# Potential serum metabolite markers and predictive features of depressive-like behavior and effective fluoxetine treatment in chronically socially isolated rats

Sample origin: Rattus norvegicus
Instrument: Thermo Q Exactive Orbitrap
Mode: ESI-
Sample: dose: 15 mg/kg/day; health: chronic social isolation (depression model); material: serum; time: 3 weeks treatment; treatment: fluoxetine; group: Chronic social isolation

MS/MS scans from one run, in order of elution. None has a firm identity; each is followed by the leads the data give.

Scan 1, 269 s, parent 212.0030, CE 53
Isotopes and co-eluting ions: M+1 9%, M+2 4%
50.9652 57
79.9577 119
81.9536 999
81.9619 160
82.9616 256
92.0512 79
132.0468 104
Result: Reads as inorganic or metal-containing ion.

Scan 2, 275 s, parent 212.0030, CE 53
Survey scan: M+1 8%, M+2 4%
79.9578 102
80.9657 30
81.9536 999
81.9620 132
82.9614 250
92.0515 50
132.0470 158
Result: Reads as inorganic or metal-containing ion.

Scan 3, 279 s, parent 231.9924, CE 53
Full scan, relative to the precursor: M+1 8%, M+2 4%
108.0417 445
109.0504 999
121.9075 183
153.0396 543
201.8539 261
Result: The ion is C7H6NO6S-. This scan alone may not settle the call. Much of the strong signal is not assigned to this ion.
